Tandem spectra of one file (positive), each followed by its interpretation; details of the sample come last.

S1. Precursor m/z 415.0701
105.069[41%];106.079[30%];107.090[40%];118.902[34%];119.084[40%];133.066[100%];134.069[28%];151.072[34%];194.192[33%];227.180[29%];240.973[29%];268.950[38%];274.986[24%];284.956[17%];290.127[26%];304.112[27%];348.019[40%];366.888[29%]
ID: Best ion formula, uncertain: C23H21Cl2OS+. A better scan would help confirm this. Some main peaks are unassigned, so the spectrum may be mixed. Retention 5.7 min.

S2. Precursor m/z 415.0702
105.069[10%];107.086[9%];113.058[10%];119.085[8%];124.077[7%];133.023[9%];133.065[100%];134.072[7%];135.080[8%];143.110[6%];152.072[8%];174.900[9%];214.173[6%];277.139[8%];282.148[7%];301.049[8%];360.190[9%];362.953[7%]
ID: Best ion formula, uncertain: C23H21Cl2OS+. A better scan would help confirm this. Retention 5.6 min.
Ranked candidates for C23H20Cl2OS [M+H]+: Cc1ccc(C(=O)CC(Sc2ccc(Cl)cc2)c2ccc(Cl)cc2)cc1C (34%); other (66%)

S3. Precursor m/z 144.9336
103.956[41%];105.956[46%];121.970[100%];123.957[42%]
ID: Reads as inorganic or metal-containing ion. Retention 7.2 min.

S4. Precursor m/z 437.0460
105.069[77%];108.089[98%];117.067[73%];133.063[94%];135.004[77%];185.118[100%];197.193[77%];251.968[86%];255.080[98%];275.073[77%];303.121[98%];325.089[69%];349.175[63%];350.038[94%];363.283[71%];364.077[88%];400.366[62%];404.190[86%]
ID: Best ion formula, uncertain: C23H20Cl2NaOS+. This ion alone may not settle the call. Some main peaks are unassigned, so the spectrum may be mixed. Retention 5.6 min.

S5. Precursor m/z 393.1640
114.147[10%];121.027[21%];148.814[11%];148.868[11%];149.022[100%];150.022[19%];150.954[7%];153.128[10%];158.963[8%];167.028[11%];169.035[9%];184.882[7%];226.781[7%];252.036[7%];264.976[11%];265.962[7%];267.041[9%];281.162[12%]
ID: Best ion formula, uncertain: C19H25N2O7+. A better scan would help confirm this. Some main peaks are unassigned, so the spectrum may be mixed. Retention 8.1 min.

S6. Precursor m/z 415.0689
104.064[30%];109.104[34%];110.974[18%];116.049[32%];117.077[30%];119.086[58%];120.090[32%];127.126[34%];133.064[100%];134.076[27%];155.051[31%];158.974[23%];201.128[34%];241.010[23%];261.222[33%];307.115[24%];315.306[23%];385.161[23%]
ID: Best ion formula, uncertain: C23H21Cl2OS+. A better scan would help confirm this. Retention 5.7 min.
Ranked candidates for C23H20Cl2OS [M+H]+: Cc1ccc(C(=O)CC(Sc2ccc(Cl)cc2)c2ccc(Cl)cc2)cc1C (34%); other (66%)

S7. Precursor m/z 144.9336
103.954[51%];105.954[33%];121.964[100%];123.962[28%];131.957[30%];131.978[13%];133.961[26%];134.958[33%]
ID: Reads as inorganic or metal-containing ion. Retention 7.7 min.

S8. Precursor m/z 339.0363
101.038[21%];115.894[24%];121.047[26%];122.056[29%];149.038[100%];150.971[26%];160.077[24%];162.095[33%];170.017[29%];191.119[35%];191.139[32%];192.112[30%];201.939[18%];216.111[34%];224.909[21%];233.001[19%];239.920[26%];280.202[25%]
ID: Best ion formula, uncertain: C14H13N2O4S2+. The selected precursor is its M+2 isotope peak. Retention 4.0 min.

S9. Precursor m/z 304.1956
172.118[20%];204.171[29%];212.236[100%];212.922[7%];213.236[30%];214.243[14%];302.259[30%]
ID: Tentative formulas, best first: C15H30NO3S+ (53% of fragment height). Retention 7.8 min.

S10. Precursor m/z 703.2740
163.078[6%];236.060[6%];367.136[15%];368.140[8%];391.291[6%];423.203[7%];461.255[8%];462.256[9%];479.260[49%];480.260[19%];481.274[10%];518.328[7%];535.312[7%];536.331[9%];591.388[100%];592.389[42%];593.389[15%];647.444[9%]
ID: Unknown. Retention 8.0 min.

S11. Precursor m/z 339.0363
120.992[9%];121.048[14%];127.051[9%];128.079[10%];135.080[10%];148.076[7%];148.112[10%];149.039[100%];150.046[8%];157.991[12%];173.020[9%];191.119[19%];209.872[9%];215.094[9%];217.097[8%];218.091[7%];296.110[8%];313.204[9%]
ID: Best ion formula, uncertain: C14H13N2O4S2+. The selected precursor is its M+2 isotope peak. Retention 4.1 min.

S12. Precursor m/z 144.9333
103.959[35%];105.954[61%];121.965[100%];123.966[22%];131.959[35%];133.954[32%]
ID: Reads as inorganic or metal-containing ion. Retention 7.8 min.

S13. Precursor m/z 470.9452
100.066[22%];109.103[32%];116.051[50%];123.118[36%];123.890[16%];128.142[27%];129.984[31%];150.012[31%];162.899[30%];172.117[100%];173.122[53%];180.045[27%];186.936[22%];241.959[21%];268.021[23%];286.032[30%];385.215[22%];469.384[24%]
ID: Fragments with one fitting formula: 123.118 C9H15+, 109.103 C8H13+. Retention 7.7 min.

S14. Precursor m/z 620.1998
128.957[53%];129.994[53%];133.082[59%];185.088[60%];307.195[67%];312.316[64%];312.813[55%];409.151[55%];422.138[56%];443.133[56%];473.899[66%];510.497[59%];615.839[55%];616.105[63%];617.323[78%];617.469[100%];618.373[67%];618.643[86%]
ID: Best ion formula, uncertain: C27H35NNaO14+. This ion alone may not settle the call. Retention 8.0 min.

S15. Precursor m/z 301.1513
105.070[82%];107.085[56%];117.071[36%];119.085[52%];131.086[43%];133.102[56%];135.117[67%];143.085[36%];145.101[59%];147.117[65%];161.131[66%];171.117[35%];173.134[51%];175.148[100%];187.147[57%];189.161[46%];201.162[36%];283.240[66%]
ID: Tentative formulas, best first: C17H21N2O3+ (90% of fragment height). Retention 5.1 min.

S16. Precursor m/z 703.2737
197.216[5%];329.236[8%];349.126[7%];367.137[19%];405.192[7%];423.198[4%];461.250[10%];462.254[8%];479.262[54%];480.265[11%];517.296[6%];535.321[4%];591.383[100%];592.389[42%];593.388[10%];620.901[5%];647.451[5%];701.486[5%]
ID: Unassigned. Retention 8.0 min.

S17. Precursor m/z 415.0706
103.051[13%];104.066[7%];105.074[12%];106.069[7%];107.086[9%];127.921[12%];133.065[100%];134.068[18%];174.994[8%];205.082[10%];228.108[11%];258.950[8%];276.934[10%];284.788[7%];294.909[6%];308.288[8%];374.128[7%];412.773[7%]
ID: [M+H]+ of C23H20Cl2OS; best candidate, uncertain: Cc1ccc(C(=O)CC(Sc2ccc(Cl)cc2)c2ccc(Cl)cc2)cc1C. A better scan would help confirm this. Retention 5.8 min.
Ranked candidates for C23H20Cl2OS [M+H]+: Cc1ccc(C(=O)CC(Sc2ccc(Cl)cc2)c2ccc(Cl)cc2)cc1C (50%); other (50%)

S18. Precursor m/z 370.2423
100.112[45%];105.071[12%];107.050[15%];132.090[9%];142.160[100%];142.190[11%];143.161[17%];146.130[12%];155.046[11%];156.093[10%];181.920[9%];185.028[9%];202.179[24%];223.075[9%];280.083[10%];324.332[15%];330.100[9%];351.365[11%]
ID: Fragments with one fitting formula: 146.130 C6H16N3O+, 142.160 C9H20N+, 100.112 C6H14N+. Tentative formulas, best first: C16H36NO8+ (50% of fragment height). Retention 6.1 min.

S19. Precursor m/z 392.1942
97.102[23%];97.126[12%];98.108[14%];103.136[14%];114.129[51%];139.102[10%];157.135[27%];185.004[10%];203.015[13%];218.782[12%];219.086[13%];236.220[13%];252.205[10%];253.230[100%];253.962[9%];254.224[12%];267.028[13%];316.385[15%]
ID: Fragments with one fitting formula: 114.129 C7H16N+, 97.102 C7H13+. Retention 7.4 min.

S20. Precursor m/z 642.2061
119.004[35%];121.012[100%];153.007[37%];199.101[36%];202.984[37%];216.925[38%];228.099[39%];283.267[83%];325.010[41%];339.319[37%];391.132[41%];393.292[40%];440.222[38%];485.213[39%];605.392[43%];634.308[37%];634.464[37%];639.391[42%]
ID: Best ion formula, uncertain: C28H36NO16+. A better scan would help confirm this. Retention 7.9 min.

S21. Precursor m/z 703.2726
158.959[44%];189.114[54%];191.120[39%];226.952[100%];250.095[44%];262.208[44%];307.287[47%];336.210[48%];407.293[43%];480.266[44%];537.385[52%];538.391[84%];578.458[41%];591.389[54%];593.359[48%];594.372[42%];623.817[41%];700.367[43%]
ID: No annotation. Retention 7.4 min.

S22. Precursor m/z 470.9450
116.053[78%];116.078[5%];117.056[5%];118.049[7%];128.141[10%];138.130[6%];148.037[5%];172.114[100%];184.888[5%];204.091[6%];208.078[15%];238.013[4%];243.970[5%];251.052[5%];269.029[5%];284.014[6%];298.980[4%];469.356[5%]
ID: Fragments with one fitting formula: 138.130 C9H16N+, 118.049 C4H8NO3+. Retention 7.8 min.

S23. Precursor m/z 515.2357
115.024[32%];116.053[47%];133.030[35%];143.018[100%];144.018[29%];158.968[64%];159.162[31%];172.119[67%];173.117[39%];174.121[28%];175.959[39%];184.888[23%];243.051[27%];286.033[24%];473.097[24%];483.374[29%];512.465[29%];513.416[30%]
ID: Fragments with one fitting formula: 159.162 C7H19N4+. Retention 7.8 min.

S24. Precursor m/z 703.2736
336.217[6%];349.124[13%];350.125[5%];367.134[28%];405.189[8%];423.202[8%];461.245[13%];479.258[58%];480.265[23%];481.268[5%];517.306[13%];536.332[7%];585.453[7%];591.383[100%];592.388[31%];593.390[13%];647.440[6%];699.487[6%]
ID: Unassigned. Retention 8.0 min.

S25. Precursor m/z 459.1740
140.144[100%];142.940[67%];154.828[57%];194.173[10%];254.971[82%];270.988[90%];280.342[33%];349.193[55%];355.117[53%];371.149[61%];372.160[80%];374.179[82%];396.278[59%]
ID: Fragments with one fitting formula: 140.144 C9H18N+. Retention 6.2 min.

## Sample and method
Mass spectrometer: maXis
Method: Bruker maXis qTOF, positive ESI, C18 reversed phase LC-MS/MS
Material: natural product library compound MLS000697724
Run type: standard
Dataset: NIH Natural Products Library
